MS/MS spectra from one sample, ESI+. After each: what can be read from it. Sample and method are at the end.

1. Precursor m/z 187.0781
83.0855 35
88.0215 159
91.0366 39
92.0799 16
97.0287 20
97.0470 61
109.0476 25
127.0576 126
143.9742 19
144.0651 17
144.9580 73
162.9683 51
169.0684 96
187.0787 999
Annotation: Neutral losses: H2O to 169.0684, C2H4O2 to 127.0576. Fragments with one fitting formula: 97.0287 C5H5O2+, 83.0855 C6H11+. Formula: undetermined. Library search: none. Observed at 98 s.

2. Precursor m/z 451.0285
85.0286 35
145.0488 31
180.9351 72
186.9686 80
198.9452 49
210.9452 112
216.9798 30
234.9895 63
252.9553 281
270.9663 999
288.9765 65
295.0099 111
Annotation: Likely inorganic or metal-containing ion. Confidence 0.80. Observed at 99 s.

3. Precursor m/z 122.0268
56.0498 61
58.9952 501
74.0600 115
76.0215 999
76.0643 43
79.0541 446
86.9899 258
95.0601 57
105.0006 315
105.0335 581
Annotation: Tentatively Cysteine, NC(CS)C(=O)O or a related isomer (C3H7NO2S, [M+H]+). Class: Carboxylic acids and derivatives. Confidence 0.56. Observed at 99 s.
Assigned peaks: m/z 56.0498 C3H6N+ loss of H2O2S | m/z 58.9952 C2H3S+ loss of CH5NO2 | m/z 74.0600 C3H8NO+ loss of OS | m/z 76.0215 C2H6NS+ loss of CH2O2 | m/z 86.9899 C3H3OS+ loss of H2O + NH3 | m/z 105.0006 C3H5O2S+ loss of NH3
Candidates for C3H7NO2S [M+H]+, with the chance of each: Cysteine, NC(CS)C(=O)O 0.37 | other 0.63

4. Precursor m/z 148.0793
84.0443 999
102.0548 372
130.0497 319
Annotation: Likely Glutamine, NC(=O)CCC(N)C(=O)O (C5H10N2O3, [M+H]+). Class: Carboxylic acids and derivatives. The selected precursor is its M+1 isotope peak. Confidence 0.83. Observed at 99 s.

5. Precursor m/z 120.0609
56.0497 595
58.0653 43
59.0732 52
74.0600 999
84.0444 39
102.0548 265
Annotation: Fragments with one fitting formula: 56.0497 C3H6N+. Formula: undetermined. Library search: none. Observed at 99 s.

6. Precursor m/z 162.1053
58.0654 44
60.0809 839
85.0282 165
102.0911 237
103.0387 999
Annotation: Fragments with one fitting formula: 60.0809 C3H10N+. Formula: undetermined. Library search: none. Observed at 99 s.

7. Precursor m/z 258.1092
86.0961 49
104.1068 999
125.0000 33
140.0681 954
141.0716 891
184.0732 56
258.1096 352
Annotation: Composition C8H21NO6P+; not identified further. Observed at 100 s.

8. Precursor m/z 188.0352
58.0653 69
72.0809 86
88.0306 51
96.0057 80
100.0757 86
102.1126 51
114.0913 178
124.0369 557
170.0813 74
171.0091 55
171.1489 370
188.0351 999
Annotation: Likely Methionine sulfoxide, C[S+]([O-])CCC(N)C(=O)O (C5H11NO3S, [M+Na]+). Class: Carboxylic acids and derivatives. Confidence 0.87. Observed at 101 s.
Assigned peaks: m/z 58.0653 C3H8N+ | m/z 72.0809 C4H10N+ | m/z 96.0057 C2H3NNaO2+ loss of C3H8OS | m/z 100.0757 C5H10NO+ loss of HNaO2S | m/z 124.0369 C4H7NNaO2+ loss of CH4OS | m/z 171.0091 C5H8NaO3S+ loss of NH3 | m/z 188.0351 precursor
Candidates for C5H11NO3S [M+Na]+, with the chance of each: Methionine sulfoxide, C[S+]([O-])CCC(N)C(=O)O 0.87 | other 0.13

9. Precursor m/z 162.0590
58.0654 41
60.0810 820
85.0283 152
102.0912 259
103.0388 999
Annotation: Fragments with one fitting formula: 102.0912 C5H12NO+, 85.0283 C4H5O2+, 60.0810 C3H10N+. Possible markers: 85.0283 (the acylcarnitine marker). Formula: undetermined. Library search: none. Observed at 102 s.

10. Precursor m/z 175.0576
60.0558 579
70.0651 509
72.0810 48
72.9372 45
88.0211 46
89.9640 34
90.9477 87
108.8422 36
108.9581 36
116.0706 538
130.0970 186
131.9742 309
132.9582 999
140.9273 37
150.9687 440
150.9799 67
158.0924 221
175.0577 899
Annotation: Fragments with one fitting formula: 70.0651 C4H8N+. Possible markers: 70.0651 (proline immonium). Formula: undetermined. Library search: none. Observed at 102 s.

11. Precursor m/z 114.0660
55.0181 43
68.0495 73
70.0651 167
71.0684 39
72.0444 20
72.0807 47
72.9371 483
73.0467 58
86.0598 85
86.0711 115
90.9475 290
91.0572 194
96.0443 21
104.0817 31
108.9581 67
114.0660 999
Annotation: Composition C4H8N3O+; not identified further. This scan alone may not settle the call. Observed at 102 s.

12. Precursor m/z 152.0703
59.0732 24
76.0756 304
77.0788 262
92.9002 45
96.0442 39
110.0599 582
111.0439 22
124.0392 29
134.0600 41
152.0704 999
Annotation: Likely Acetaminophen, CC(=O)Nc1ccc(O)cc1 (C8H9NO2, [M+H]+). Class: Phenols. Confidence 0.89. Observed at 103 s.
Assigned peaks: m/z 96.0442 C5H6NO+ loss of C3H4O | m/z 110.0599 C6H8NO+ loss of C2H2O | m/z 124.0392 C6H6NO2+ loss of C2H4 | m/z 134.0600 C8H8NO+ loss of H2O | m/z 152.0704 precursor
Candidates for C8H9NO2 [M+H]+, with the chance of each: Acetaminophen, CC(=O)Nc1ccc(O)cc1 0.89 | other 0.11

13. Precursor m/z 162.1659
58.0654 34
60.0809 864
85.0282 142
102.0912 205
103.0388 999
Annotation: Formula: undetermined. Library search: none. Observed at 104 s.

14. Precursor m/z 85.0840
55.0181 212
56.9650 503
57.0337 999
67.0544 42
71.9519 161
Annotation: Ion formula probably C5H10N+. The selected precursor is its M+1 isotope peak. Observed at 105 s.

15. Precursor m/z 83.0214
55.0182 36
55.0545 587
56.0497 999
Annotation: Ion formula probably CH4N2NaO+. This scan alone may not settle the call. Observed at 106 s.

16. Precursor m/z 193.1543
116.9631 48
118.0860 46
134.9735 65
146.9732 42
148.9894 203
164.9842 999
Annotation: Ion formula probably C8H21N2O3+. This ion alone may not settle the call. Some main peaks are unassigned, so the spectrum may be mixed. Observed at 106 s.

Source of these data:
Species: Homo sapiens
Preparation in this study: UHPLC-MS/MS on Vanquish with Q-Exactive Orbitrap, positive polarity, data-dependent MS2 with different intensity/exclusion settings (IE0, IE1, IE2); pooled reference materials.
Material: plasma (reference material SRM 1950)
Method: LC-MS/MS positive, data-dependent MS2 setting IE2
Title: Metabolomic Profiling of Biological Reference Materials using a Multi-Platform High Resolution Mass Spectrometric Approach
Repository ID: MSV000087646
